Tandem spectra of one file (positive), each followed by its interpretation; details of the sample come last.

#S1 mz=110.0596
55.054 0.010 "C4H7+ (C2HNO lost)", 65.039 0.020 "C5H5+ (CH3NO lost)"
67.042 0.028, 67.054 0.010 "C5H7+ (HNCO lost)"
68.049 0.027 "C4H6N+ (C2H2O lost)", 77.999 0.019
80.049 0.013 "C5H6N+ (CH2O lost)", 82.065 0.155 "C5H8N+ (CO lost)"
83.049 0.009 "C5H7O+ (HCN lost)", 87.004 0.105
92.016 0.009, 92.049 0.019 "C6H6N+ (H2O lost)"
93.045 0.012, 96.009 0.010
110.060 1.000 "C6H8NO+ precursor"
Interpretation: Tentative composition C6H8NO+. tR 153 s.

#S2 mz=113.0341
69.033 0.242, 70.029 0.393 "C3H4NO+ (HNCO lost)"
95.024 0.037 "C4H3N2O+ (H2O lost)", 96.008 0.266 "C4H2NO2+ (NH3 lost)"
113.034 1.000 "C4H5N2O2+ precursor"
Interpretation: Tentatively Uracil, O=c1cc[nH]c(=O)[nH]1 or a related isomer (C4H4N2O2, [M+H]+). Class: Diazines. tR 154 s.
Structure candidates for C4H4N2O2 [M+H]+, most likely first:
  Uracil, O=c1cc[nH]c(=O)[nH]1: 40%
  something else: 60%

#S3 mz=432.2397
55.054 0.279 "C4H7+", 67.054 0.526 "C5H7+"
71.085 0.126 "C5H11+", 79.054 0.189 "C6H7+"
81.033 0.198 "C5H5O+", 81.070 0.238 "C6H9+"
83.049 0.246 "C5H7O+", 83.085 0.188 "C6H11+"
93.070 0.202 "C7H9+", 95.049 0.159 "C6H7O+"
95.085 0.174 "C7H11+", 109.101 0.488 "C8H13+"
139.111 0.737 "C9H15O+", 151.111 0.134 "C10H15O+"
155.106 0.527 "C9H15O2+", 173.117 0.398 "C9H17O3+"
193.122 0.162 "C12H17O2+", 211.132 0.450 "C12H19O3+"
275.200 0.138 "C18H27O2+", 293.210 1.000 "C18H29O3+"
311.221 0.286 "C18H31O4+", 432.241 0.201 "C21H38NO6S+ precursor"
Interpretation: Tentative composition C21H38NO6S+. This ion alone may not settle the call. tR 154 s.

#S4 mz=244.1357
55.054 0.179 "C4H7+", 56.050 0.112 "C3H6N+"
58.995 0.237 "C2H3S+", 67.054 0.214 "C5H7+"
73.011 0.151 "C3H5S+", 79.054 0.247 "C6H7+"
81.070 0.288 "C6H9+", 82.065 0.114 "C5H8N+"
85.010 0.102 "C4H5S+", 86.006 0.157 "C3H4NS+"
86.990 0.089 "C3H3OS+", 93.070 0.406 "C7H9+"
95.085 0.170 "C7H11+", 99.026 0.085 "C5H7S+"
112.050 1.000, 121.101 0.312 "C9H13+"
132.011 0.260 "C4H6NO2S+", 140.143 0.203 "C9H18N+"
155.089 0.143 "C9H15S+ (C3H7NO2 lost)", 198.130 0.086 "C11H20NS+ (CH2O2 lost)"
226.180 0.119, 244.136 0.923 "C12H22NO2S+ precursor"
Interpretation: Ion C12H22NO2S+, likely [M+H]+ of C12H21NO2S; structure open. Class: Carboxylic acids and derivatives. tR 155 s.
Structure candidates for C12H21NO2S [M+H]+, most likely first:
  CCCCCC=CCC1NC(C(=O)O)CS1 (in silico): 17%
  CC(C)=CCCC(C)C1NC(C(=O)O)CS1: 4%
  something else: 79%

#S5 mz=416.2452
55.054 0.532 "C4H7+", 67.054 0.280 "C5H7+"
69.070 0.143 "C5H9+", 71.085 0.284 "C5H11+"
76.021 0.210 "C2H6NS+", 79.054 0.230 "C6H7+"
81.070 0.346 "C6H9+", 83.085 0.334 "C6H11+"
93.070 0.265 "C7H9+", 95.085 0.196 "C7H11+"
97.101 0.714 "C7H13+", 99.080 0.149 "C6H11O+"
107.085 0.271 "C8H11+", 122.027 0.699 "C3H8NO2S+"
125.096 0.612 "C8H13O+", 132.011 0.238 "C4H6NO2S+"
171.101 0.434 "C9H15O3+", 189.112 0.619 "C9H17O4+"
230.120 0.502 "C11H20NO2S+", 277.216 1.000 "C18H29O2+"
295.226 0.389 "C18H31O3+", 416.247 0.482 "C21H38NO5S+ precursor"
Interpretation: Ion C21H38NO5S+, likely [M+H]+ of C21H37NO5S; structure open. tR 157 s.
Structure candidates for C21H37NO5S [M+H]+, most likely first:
  CCCCCC=CC(CC(=O)CCCCCCCC(=O)O)SCC(N)C(=O)O (in silico): 15%
  something else: 85%

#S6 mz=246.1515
55.054 0.156 "C4H7+", 57.070 0.069 "C4H9+"
58.995 0.332 "C2H3S+", 67.054 0.190 "C5H7+"
69.070 0.222 "C5H9+", 76.021 0.121 "C2H6NS+"
81.070 0.309 "C6H9+", 83.085 0.115 "C6H11+"
85.028 0.144 "C4H5O2+", 86.096 0.035 "C5H12N+"
86.990 0.102 "C3H3OS+", 87.026 0.234 "C4H7S+"
88.021 0.042 "C3H6NS+", 88.039 0.038 "C3H6NO2+"
101.042 0.090 "C5H9S+", 105.000 0.064 "C3H5O2S+"
116.053 0.073 "C5H10NS+", 123.117 0.049 "C9H15+"
142.159 0.392 "C9H20N+", 200.146 0.190 "C11H22NS+ (CH2O2 lost)"
229.125 0.518 "C12H21O2S+ (NH3 lost)", 246.152 1.000 "C12H24NO2S+ precursor"
Interpretation: [M+H]+ of C12H23NO2S; best candidate, uncertain: 2-octyl-1,3-thiazolidine-4-carboxylic acid, CCCCCCCCC1NC(C(=O)O)CS1. Class: Carboxylic acids and derivatives. tR 158 s.
Structure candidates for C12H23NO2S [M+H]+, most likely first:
  2-octyl-1,3-thiazolidine-4-carboxylic acid, CCCCCCCCC1NC(C(=O)O)CS1: 70%
  something else: 30%

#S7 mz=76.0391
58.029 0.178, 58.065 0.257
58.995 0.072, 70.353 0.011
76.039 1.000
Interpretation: Ion C2H6NO2+, likely [M+H]+ of C2H5NO2; structure open. tR 159 s.

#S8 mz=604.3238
56.050 0.166 "C3H6N+", 57.070 0.236 "C4H9+"
58.995 0.273 "C2H3S+", 67.054 0.210 "C5H7+"
70.065 0.639 "C4H8N+", 72.081 0.209 "C4H10N+"
76.021 0.980 "C2H6NS+", 81.070 0.219 "C6H9+"
84.044 0.428 "C4H6NO+", 84.081 0.475 "C5H10N+"
86.096 0.440 "C5H12N+", 95.085 0.160 "C7H11+"
110.071 0.195 "C5H8N3+", 116.016 0.307 "C4H6NOS+"
129.102 0.252 "C6H13N2O+", 144.011 0.164 "C5H6NO2S+"
162.022 0.521 "C5H8NO3S+", 179.048 1.000
279.231 0.225 "C18H31O2+", 372.256 0.271 "C20H38NO3S+"
457.272 0.389 "C23H41N2O5S+", 475.283 0.243 "C23H43N2O6S+"
Interpretation: Ion C28H50N3O9S+, likely [M+H]+ of C28H49N3O9S; structure open. Class: Carboxylic acids and derivatives. This scan alone may not settle the call. tR 159 s.

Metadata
Species: Mus musculus
Instrument: Q Exactive
Stomach position: left
Time: 12 days
Health: Chagas disease (infected)
Method: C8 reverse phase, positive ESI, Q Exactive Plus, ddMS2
Material: stomach tissue
Title: Mice GIMap Stomach Positive
Repository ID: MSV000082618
